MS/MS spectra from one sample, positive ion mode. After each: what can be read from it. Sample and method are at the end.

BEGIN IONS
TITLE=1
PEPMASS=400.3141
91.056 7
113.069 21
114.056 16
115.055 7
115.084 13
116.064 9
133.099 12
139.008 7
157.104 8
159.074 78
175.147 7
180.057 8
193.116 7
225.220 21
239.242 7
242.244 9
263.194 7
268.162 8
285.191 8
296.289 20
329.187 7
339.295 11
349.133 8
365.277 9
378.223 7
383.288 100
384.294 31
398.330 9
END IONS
Tentative composition C21H42N3O4+. Confidence 0.58. Observed at 5.8 min.
Annotated peaks: 383.288 = C21H39N2O4+ (loss of NH3); 365.277 = C21H37N2O3+ (loss of H2O + NH3); 339.295 = C20H39N2O2+ (loss of CH3NO2); 263.194 = C12H27N2O4+ (loss of C9H15N); 242.244 = C15H32NO+ (loss of C6H10N2O3); 225.220 = C15H29O+ (loss of C6H13N3O3); 193.116 = C7H17N2O4+; 175.147 = C13H19+; 159.074 = C6H11N2O3+; 133.099 = C10H13+; 115.055 = C9H7+; 114.056 = C5H8NO2+; 113.069 = C5H9N2O+

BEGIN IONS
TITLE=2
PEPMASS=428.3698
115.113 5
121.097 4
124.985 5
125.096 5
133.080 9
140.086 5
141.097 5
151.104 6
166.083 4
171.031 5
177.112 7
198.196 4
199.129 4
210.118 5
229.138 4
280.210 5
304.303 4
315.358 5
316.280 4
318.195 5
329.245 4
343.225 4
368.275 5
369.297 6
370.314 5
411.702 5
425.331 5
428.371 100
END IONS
Tentative composition C25H50NO4+. A better scan would help confirm this. Observed at 6.5 min.

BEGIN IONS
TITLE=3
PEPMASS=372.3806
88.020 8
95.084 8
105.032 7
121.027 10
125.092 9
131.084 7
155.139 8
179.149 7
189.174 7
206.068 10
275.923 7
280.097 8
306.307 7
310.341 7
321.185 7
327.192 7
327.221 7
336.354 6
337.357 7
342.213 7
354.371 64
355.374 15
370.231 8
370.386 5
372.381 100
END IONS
Tentative composition C23H50NO2+. A better scan would help confirm this. Observed at 6.8 min.

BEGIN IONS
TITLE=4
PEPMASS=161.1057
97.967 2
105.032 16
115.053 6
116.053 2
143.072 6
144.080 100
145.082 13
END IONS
Tentatively Tryptamine, NCCc1c[nH]c2ccccc12 (C10H12N2, [M+H]+). A better scan would help confirm this. Confidence 0.60. Observed at 1.5 min.
Candidates for C10H12N2 [M+H]+, with the chance of each: Tryptamine, NCCc1c[nH]c2ccccc12 (0.60); other (0.40)
Annotated peaks: 144.080 = C10H10N+ (loss of NH3); 115.053 = C9H7+ (loss of CH6N2)

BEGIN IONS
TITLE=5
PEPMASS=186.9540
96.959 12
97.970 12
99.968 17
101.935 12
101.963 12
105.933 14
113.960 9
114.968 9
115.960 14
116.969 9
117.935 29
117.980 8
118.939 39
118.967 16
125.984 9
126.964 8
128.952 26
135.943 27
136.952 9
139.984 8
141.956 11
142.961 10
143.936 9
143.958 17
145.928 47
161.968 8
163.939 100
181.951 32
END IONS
Likely inorganic or metal-containing ion. A better scan would help confirm this. Confidence 0.66. Observed at 10.0 min.

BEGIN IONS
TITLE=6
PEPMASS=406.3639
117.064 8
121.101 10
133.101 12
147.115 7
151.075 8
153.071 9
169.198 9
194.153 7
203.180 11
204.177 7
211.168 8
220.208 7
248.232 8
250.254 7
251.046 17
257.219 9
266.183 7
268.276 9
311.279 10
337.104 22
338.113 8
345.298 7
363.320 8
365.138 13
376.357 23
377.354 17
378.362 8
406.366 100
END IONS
Tentative composition C24H49NNaO2+. Another ion of the same compound would help confirm this. Observed at 9.1 min.

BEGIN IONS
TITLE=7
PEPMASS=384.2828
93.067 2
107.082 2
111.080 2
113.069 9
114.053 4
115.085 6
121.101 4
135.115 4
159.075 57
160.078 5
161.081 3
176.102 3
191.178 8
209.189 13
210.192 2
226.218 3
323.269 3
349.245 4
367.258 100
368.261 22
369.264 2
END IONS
Likely the lipid FA 14:1 amide of citrulline (C20H37N3O4, [M+H]+). Confidence 0.77. Observed at 5.2 min.
Annotated peaks: 367.258 = C20H35N2O4+ (loss of NH3); 209.189 = C14H25O+ (loss of C6H13N3O3); 191.178 = C14H23+ (loss of C6H15N3O4); 159.075 = C6H11N2O3+; 121.101 = C9H13+; 115.085 = C5H11N2O+; 113.069 = C5H9N2O+

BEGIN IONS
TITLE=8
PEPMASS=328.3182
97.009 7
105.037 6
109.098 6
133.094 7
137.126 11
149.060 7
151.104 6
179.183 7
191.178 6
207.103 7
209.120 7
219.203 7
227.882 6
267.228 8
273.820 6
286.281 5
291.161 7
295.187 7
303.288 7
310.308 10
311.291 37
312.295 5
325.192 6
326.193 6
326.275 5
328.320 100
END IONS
Tentative composition C20H42NO2+. Observed at 7.4 min.

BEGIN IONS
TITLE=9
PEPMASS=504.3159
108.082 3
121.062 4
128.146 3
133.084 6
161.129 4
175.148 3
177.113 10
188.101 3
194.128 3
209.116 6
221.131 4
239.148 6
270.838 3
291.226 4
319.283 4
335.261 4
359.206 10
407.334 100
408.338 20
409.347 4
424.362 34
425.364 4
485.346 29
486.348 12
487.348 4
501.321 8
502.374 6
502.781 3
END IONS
Tentative composition C22H50NO9S+. A better scan would help confirm this. Observed at 6.5 min.

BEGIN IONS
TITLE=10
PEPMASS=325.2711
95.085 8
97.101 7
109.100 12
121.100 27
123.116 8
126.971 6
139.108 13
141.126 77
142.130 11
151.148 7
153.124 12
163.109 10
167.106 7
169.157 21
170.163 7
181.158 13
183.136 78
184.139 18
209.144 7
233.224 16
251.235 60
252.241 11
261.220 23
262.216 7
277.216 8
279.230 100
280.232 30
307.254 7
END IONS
Likely formula C20H36O3 ([M+H]+, ion C20H37O3+). A better scan would help confirm this. Confidence 0.75. Observed at 7.6 min.
Annotated peaks: 279.230 = C18H31O2+ (loss of C2H6O); 277.216 = C18H29O2+ (loss of C2H8O); 261.220 = C18H29O+ (loss of C2H8O2); 251.235 = C17H31O+ (loss of C3H6O2); 233.224 = C17H29+ (loss of C3H8O3); 183.136 = C11H19O2+ (loss of C9H18O); 181.158 = C12H21O+ (loss of C8H16O2); 169.157 = C11H21O+ (loss of C9H16O2); 167.106 = C10H15O2+ (loss of C10H22O); 151.148 = C11H19+ (loss of C9H18O3); 141.126 = C9H17O+ (loss of C11H20O2); 123.116 = C9H15+; 121.100 = C9H13+; 109.100 = C8H13+; 97.101 = C7H13+; 95.085 = C7H11+

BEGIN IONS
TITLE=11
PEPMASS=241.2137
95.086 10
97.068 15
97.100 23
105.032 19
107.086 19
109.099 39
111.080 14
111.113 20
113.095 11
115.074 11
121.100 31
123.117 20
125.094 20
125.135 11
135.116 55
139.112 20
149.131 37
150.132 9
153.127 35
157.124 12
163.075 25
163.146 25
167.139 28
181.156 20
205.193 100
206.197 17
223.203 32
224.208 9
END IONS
Tentative composition C15H29O2+. A better scan would help confirm this. Confidence 0.82. Observed at 6.9 min.
Annotated peaks: 223.203 = C15H27O+ (loss of H2O); 205.193 = C15H25+ (loss of 2 H2O); 181.156 = C12H21O+ (loss of C3H8O); 163.146 = C12H19+ (loss of C3H10O2); 153.127 = C10H17O+ (loss of C5H12O); 139.112 = C9H15O+ (loss of C6H14O); 125.094 = C8H13O+ (loss of C7H16O); 123.117 = C9H15+ (loss of C6H14O2); 121.100 = C9H13+ (loss of C6H16O2); 115.074 = C6H11O2+ (loss of C9H18); 113.095 = C7H13O+ (loss of C8H16O); 111.080 = C7H11O+ (loss of C8H18O); 109.099 = C8H13+ (loss of C7H16O2); 107.086 = C8H11+ (loss of C7H18O2); 97.100 = C7H13+ (loss of C8H16O2); 95.086 = C7H11+ (loss of C8H18O2)

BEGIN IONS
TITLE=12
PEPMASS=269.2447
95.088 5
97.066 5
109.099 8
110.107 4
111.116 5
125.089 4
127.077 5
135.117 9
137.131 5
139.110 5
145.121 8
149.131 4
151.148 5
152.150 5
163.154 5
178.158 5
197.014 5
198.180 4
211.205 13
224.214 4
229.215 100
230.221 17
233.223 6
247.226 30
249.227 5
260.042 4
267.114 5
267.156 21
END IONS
Tentative composition C17H33O2+. A better scan would help confirm this. Confidence 0.82. Observed at 7.0 min.
Annotated peaks: 233.223 = C17H29+ (loss of 2 H2O); 229.215 = C14H29O2+ (loss of C3H4); 211.205 = C14H27O+ (loss of C3H6O); 151.148 = C11H19+ (loss of C6H14O2); 145.121 = C8H17O2+ (loss of C9H16); 139.110 = C9H15O+ (loss of C8H18O); 137.131 = C10H17+ (loss of C7H16O2); 135.117 = C10H15+ (loss of C7H18O2); 111.116 = C8H15+ (loss of C9H18O2); 97.066 = C6H9O+ (loss of C11H24O)

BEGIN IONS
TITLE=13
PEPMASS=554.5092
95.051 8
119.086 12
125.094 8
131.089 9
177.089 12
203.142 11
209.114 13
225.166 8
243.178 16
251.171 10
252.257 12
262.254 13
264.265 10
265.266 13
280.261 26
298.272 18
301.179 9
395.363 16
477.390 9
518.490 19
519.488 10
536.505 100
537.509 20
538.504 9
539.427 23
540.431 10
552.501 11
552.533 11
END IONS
Tentative composition C34H68NO4+. Confidence 0.59. Observed at 9.1 min.
Annotated peaks: 536.505 = C34H66NO3+ (loss of H2O); 518.490 = C34H64NO2+ (loss of 2 H2O); 298.272 = C18H36NO2+; 280.261 = C18H34NO+; 264.265 = C18H34N+; 262.254 = C18H32N+; 209.114 = C12H17O3+; 203.142 = C14H19O+; 177.089 = C11H13O2+; 125.094 = C8H13O+; 119.086 = C9H11+

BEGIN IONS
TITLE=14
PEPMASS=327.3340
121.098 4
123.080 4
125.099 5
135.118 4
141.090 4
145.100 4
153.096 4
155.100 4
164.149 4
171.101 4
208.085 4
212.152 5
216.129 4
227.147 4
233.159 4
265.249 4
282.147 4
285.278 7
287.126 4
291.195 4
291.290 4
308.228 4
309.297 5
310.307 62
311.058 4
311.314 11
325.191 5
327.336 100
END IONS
Tentative composition C20H43N2O+. Confidence 0.58. Observed at 5.6 min.
Annotated peaks: 327.336 = C20H43N2O+ (precursor); 310.307 = C20H40NO+ (loss of NH3); 123.080 = C8H11O+

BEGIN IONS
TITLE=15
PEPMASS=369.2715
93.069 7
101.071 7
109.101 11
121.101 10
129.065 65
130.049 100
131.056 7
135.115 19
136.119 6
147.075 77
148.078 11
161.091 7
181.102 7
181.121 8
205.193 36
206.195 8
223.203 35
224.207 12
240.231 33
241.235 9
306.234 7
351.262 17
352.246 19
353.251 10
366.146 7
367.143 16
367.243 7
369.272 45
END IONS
Likely formula C20H36N2O4 ([M+H]+, ion C20H37N2O4+). Likely class: Carboxylic acids and derivatives. Confidence 0.84. Observed at 5.5 min.
Annotated peaks: 369.272 = C20H37N2O4+ (precursor); 352.246 = C20H34NO4+ (loss of NH3); 351.262 = C20H35N2O3+ (loss of H2O); 240.231 = C15H30NO+ (loss of C5H7NO3); 223.203 = C15H27O+ (loss of C5H10N2O3); 205.193 = C15H25+ (loss of C5H12N2O4); 181.121 = C11H17O2+ (loss of C9H20N2O2); 181.102 = C14H13+ (loss of C6H24N2O4); 161.091 = C6H13N2O3+; 147.075 = C5H11N2O3+; 135.115 = C10H15+; 130.049 = C5H8NO3+; 129.065 = C5H9N2O2+; 121.101 = C9H13+; 109.101 = C8H13+; 101.071 = C4H9N2O+; 93.069 = C7H9+

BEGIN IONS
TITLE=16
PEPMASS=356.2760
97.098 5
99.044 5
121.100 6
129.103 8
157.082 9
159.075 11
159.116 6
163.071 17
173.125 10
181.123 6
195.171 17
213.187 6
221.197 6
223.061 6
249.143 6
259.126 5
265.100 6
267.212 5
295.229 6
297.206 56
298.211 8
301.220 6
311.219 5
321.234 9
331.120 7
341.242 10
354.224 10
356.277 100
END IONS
Tentative composition C20H38NO4+. A better scan would help confirm this. Observed at 4.9 min.

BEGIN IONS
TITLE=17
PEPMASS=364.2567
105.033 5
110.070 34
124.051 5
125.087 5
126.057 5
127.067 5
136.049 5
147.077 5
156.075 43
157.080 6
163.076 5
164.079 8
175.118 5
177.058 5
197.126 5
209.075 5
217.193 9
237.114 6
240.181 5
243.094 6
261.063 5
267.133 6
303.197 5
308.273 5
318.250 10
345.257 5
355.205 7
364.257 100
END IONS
Tentative composition C20H34N3O3+. Likely class: Carboxylic acids and derivatives. Confidence 0.59. Observed at 4.6 min.
Candidates for C20H33N3O3 [M+H]+, with the chance of each: His-C14:1, CCCCC=CCCCCCCCC(=O)NC(Cc1ncc[nH]1)C(=O)O (0.17); other (0.83)
Annotated peaks: 364.257 = C20H34N3O3+ (precursor); 318.250 = C19H32N3O+ (loss of CH2O2); 303.197 = C19H27O3+ (loss of CH7N3); 217.193 = C16H25+ (loss of C4H9N3O3); 197.126 = C10H17N2O2+ (loss of C10H17NO); 163.076 = C10H11O2+; 156.075 = C6H10N3O2+; 147.077 = C5H11N2O3+; 136.049 = C6H6N3O+; 110.070 = C5H8N3+; 105.033 = C7H5O+

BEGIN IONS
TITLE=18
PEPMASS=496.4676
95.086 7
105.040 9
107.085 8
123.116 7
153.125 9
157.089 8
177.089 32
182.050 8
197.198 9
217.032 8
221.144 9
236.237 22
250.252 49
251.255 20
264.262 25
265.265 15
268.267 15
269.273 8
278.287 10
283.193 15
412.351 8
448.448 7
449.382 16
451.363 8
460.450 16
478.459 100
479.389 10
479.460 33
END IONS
Tentative composition C31H62NO3+. A better scan would help confirm this. Confidence 0.75. Observed at 9.2 min.
Annotated peaks: 478.459 = C31H60NO2+ (loss of H2O); 460.450 = C31H58NO+ (loss of 2 H2O); 448.448 = C30H58NO+ (loss of CH4O2); 250.252 = C17H32N+; 236.237 = C16H30N+; 153.125 = C10H17O+; 123.116 = C9H15+; 107.085 = C8H11+; 95.086 = C7H11+

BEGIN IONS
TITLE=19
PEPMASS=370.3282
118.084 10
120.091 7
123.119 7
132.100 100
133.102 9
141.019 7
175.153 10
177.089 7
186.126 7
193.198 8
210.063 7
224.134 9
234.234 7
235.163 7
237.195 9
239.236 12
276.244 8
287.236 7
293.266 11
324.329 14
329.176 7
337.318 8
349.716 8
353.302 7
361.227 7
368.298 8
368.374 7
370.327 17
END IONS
Tentative composition C22H44NO3+. Confidence 0.67. Observed at 7.6 min.
Annotated peaks: 370.327 = C22H44NO3+ (precursor); 353.302 = C22H41O3+ (loss of NH3); 239.236 = C16H31O+ (loss of C6H13NO2); 132.100 = C6H14NO2+; 118.084 = C5H12NO2+

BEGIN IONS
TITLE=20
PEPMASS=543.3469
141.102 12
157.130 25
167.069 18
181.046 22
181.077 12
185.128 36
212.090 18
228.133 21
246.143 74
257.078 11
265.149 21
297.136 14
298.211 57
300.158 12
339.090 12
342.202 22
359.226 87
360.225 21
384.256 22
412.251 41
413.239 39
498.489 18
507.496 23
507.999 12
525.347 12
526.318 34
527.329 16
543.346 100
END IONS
Likely formula C25H46N6O7 ([M+H]+, ion C25H47N6O7+). A better scan would help confirm this. Confidence 0.82. Observed at 3.1 min.
Annotated peaks: 543.346 = C25H47N6O7+ (precursor); 526.318 = C25H44N5O7+ (loss of NH3); 412.251 = C19H34N5O5+ (loss of C6H13NO2); 360.225 = C15H30N5O5+ (loss of C10H17NO2); 342.202 = C16H28N3O5+; 298.211 = C15H28N3O3+; 265.149 = C9H21N4O5+; 246.143 = C10H20N3O4+; 228.133 = C10H18N3O3+; 185.128 = C9H17N2O2+; 181.077 = C12H9N2+; 167.069 = C9H11O3+; 141.102 = C7H13N2O+

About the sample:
Organism: Homo sapiens
Mass spectrometer: maXis
Material: skin swab
Dataset: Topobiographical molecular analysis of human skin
